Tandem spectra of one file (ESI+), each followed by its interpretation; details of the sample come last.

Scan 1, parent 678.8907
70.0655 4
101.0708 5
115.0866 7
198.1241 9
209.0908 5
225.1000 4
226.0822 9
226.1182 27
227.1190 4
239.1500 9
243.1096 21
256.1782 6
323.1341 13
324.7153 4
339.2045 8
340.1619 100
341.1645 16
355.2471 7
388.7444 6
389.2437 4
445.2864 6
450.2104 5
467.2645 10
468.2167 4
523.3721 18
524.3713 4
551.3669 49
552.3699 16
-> Fragments with one fitting formula: 115.0866 C5H11N2O+, 101.0708 C4H9N2O+. No confident formula. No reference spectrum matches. RT 3.9 min.

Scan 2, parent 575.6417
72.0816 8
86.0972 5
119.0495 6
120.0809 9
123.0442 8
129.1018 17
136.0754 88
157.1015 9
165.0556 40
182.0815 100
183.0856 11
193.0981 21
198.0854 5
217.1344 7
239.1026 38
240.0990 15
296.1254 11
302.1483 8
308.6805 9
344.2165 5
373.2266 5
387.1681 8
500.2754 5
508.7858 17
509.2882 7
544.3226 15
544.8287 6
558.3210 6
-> Fragments with one fitting formula: 157.1015 C12H13+, 136.0754 C8H10NO+, 123.0442 C7H7O2+, 120.0809 C8H10N+. No confident formula. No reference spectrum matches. RT 3.9 min.

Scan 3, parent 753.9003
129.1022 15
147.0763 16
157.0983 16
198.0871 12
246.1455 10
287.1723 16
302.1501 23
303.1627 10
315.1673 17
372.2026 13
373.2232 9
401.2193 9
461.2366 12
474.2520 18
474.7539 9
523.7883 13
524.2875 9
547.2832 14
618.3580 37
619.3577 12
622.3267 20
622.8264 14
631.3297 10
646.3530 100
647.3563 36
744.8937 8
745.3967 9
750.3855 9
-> Fragments with one fitting formula: 147.0763 C5H11N2O3+, 129.1022 C6H13N2O+. No confident formula. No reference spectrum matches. RT 3.9 min.

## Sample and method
Source given for the study: food metagenome
Mass spectrometer: maXis
Preparation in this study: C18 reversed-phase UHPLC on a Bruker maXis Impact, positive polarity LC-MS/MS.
Study design: A test dataset of diverse food samples (plant, meat, dairy, fish, processed foods) analysed by untargeted LC-MS/MS for a food ontology and metabolomics workshop. Each run is a different food item; no experimental intervention is designed.
Method: maXis Impact C18 RP-UHPLC positive mode
Material: seitan
Setting: food
Title: GFOP CMI workshop test data
